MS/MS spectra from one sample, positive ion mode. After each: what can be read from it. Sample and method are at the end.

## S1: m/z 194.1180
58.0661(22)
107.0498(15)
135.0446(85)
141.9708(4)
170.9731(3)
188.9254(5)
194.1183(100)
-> Ion C11H16NO2+, likely [M]+ of C11H16NO2; structure open. (p = 0.87). RT = 113 s.
Ranked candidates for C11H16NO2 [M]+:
(4-carboxyphenyl)methyl-trimethylazanium, C[N+](C)(C)Cc1ccc(C(=O)O)cc1, p=0.57
(3-carboxyphenyl)methyl-trimethylazanium, C[N+](C)(C)Cc1cccc(C(=O)O)c1, p=0.06
something else, p=0.37
Assigned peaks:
58.0661: C3H8N+
107.0498: C7H7O+
135.0446: C8H7O2+
194.1183: precursor

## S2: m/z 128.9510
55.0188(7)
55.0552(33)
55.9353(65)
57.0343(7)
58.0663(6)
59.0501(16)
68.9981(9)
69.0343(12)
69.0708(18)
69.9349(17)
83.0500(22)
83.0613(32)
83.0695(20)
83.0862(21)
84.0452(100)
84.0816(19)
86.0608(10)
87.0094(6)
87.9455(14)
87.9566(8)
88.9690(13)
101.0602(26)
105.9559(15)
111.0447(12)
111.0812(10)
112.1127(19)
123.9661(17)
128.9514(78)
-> No annotation. RT = 106 s

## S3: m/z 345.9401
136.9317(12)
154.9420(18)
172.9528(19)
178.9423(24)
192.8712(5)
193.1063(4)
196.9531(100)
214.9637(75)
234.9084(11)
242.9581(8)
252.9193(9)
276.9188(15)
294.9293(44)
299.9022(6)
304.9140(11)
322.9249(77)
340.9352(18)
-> Reads as inorganic or metal-containing ion. (p = 0.80). RT = 105 s

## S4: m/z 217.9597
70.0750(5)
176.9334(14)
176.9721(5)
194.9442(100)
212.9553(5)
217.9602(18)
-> Reads as inorganic or metal-containing ion. (p = 0.80). RT = 107 s

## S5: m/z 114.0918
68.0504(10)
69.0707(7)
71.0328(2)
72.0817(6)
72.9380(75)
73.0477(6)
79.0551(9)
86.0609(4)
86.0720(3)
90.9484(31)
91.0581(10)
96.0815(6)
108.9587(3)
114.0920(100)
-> Ion C6H12NO+, likely [M+H]+ of C6H11NO; structure open. RT = 111 s

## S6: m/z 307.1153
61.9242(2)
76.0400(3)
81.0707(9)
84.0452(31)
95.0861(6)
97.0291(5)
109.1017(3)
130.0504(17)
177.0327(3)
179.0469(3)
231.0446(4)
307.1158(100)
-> Low-mass fragments fit 130.0504 C5H8NO3+, 109.1017 C8H13+, 97.0291 C5H5O2+, 95.0861 C7H11+, 84.0452 C4H6NO+, 81.0707 C6H9+, 76.0400 C2H6NO2+. Possible markers: 84.0452 (glutamate or glutamine fragment). RT = 102 s

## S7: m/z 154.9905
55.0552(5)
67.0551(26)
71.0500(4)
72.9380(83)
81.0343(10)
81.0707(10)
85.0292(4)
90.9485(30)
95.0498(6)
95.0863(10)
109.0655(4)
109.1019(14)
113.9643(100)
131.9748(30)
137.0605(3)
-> Likely iron adduct ion: FeC4H7N2O+. (p = 0.94). RT = 109 s

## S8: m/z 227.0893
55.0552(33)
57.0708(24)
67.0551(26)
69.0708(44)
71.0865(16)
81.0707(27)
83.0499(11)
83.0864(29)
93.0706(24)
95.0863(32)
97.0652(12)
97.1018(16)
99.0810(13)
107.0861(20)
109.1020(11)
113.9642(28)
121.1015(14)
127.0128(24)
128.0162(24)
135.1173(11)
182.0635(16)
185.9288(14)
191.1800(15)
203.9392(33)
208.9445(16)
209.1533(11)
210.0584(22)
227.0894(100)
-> Ion formula probably C9H16NaO5+. This spectrum alone may not be enough to confirm it. (p = 0.77). RT = 113 s.
Assigned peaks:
55.0552: C4H7+
57.0708: C4H9+
67.0551: C5H7+
69.0708: C5H9+
71.0865: C5H11+
81.0707: C6H9+
83.0499: C5H7O+
83.0864: C6H11+
93.0706: C7H9+
95.0863: C7H11+
97.0652: C6H9O+
97.1018: C7H13+
99.0810: C6H11O+
107.0861: C8H11+
109.1020: C8H13+
227.0894: precursor

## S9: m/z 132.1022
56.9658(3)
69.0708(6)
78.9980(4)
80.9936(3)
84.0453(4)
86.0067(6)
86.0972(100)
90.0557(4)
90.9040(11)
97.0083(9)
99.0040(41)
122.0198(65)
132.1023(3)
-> Ion C6H14NO2+, likely [M+H]+ of C6H13NO2; structure open. Some main peaks are unassigned, so the spectrum may be mixed. RT = 103 s

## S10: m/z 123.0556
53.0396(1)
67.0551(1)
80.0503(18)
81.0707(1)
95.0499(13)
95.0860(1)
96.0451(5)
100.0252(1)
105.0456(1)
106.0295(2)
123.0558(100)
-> Tentatively Nicotinamide, NC(=O)c1cccnc1 or a related isomer (C6H6N2O, [M+H]+). Likely class: Pyridines and derivatives. (p = 0.68). RT = 104 s.
Ranked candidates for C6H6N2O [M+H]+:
Nicotinamide, NC(=O)c1cccnc1, p=0.48
something else, p=0.52
Assigned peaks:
53.0396: C4H5+
67.0551: C5H7+
80.0503: C5H6N+
96.0451: C5H6NO+
106.0295: C6H4NO+
123.0558: precursor

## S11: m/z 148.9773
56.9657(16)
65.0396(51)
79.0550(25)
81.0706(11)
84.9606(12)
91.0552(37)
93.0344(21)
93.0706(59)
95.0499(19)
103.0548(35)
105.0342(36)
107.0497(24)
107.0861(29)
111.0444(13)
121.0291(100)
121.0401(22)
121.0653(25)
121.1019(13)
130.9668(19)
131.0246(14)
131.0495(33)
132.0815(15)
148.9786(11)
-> Mass differences fit H2O to 130.9668, CH2O2 + H2O to 84.9606. RT = 110 s

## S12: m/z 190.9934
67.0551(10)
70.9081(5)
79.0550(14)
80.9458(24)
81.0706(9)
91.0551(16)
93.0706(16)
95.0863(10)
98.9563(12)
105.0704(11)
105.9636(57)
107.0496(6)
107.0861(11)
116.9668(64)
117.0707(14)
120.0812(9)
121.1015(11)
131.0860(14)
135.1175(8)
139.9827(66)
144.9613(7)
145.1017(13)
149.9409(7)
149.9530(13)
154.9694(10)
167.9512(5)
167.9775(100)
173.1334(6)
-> Reads as inorganic or metal-containing ion. (p = 0.80). RT = 103 s

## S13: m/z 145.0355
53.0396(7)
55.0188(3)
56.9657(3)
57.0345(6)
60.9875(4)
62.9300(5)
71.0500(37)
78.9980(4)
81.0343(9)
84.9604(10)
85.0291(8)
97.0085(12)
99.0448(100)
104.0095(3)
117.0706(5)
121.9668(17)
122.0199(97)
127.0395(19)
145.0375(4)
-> Unassigned. RT = 104 s

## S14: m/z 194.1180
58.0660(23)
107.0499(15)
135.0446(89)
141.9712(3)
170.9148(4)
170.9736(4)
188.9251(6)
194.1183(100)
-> Ion C11H16NO2+, likely [M]+ of C11H16NO2; structure open. (p = 0.86). RT = 102 s.
Ranked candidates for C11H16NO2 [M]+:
(4-carboxyphenyl)methyl-trimethylazanium, C[N+](C)(C)Cc1ccc(C(=O)O)cc1, p=0.57
(3-carboxyphenyl)methyl-trimethylazanium, C[N+](C)(C)Cc1cccc(C(=O)O)c1, p=0.06
something else, p=0.37
Assigned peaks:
58.0660: C3H8N+
107.0499: C7H7O+
135.0446: C8H7O2+
194.1183: precursor

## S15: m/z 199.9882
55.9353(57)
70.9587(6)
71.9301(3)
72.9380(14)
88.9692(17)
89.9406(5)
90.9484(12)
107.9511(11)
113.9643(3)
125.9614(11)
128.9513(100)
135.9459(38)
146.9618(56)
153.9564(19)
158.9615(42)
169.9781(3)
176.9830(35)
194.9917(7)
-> Reads as inorganic or metal-containing ion. (p = 0.80). RT = 111 s

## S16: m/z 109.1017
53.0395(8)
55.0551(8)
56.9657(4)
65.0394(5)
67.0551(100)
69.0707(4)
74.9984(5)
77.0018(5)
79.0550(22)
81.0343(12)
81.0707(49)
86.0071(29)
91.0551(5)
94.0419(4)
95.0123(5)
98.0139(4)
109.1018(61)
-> Ion formula probably C8H13+. (p = 0.63). RT = 111 s.
Assigned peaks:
53.0395: C4H5+
55.0551: C4H7+
65.0394: C5H5+
67.0551: C5H7+
79.0550: C6H7+
81.0707: C6H9+
109.1018: precursor

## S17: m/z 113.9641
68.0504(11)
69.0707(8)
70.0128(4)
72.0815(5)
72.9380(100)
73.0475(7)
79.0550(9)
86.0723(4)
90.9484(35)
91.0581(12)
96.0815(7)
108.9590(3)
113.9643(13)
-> Likely iron adduct ion: FeC2H4NO+. (p = 0.97). RT = 105 s

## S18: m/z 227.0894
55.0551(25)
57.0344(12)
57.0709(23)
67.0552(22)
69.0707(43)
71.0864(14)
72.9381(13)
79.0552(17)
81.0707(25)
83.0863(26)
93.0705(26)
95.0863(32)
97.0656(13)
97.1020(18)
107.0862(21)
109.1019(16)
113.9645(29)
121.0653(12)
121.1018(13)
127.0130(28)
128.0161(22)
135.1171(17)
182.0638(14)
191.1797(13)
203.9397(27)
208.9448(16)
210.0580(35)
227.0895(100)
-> Ion formula probably C9H16NaO5+. This spectrum alone may not be enough to confirm it. (p = 0.76). RT = 101 s.
Assigned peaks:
55.0551: C4H7+
57.0344: C3H5O+
57.0709: C4H9+
67.0552: C5H7+
69.0707: C5H9+
71.0864: C5H11+
79.0552: C6H7+
81.0707: C6H9+
83.0863: C6H11+
93.0705: C7H9+
95.0863: C7H11+
97.0656: C6H9O+
97.1020: C7H13+
107.0862: C8H11+
109.1019: C8H13+
121.0653: C8H9O+
227.0895: precursor

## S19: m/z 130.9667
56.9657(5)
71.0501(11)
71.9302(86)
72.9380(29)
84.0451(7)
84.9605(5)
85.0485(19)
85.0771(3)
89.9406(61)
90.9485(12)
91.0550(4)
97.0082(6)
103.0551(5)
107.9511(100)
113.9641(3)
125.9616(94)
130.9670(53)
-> Reads as inorganic or metal-containing ion. (p = 0.80). RT = 109 s

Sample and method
Organism: Mus musculus
Acquired on: Q Exactive Plus
Study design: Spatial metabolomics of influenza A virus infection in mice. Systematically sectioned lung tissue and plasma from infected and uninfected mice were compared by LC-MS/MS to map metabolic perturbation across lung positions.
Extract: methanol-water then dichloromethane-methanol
Latitude and longitude as deposited: 35.19 N, 97.44 W
Health: influenza
Material: lung tissue
Treatment: influenza A virus infection
Method: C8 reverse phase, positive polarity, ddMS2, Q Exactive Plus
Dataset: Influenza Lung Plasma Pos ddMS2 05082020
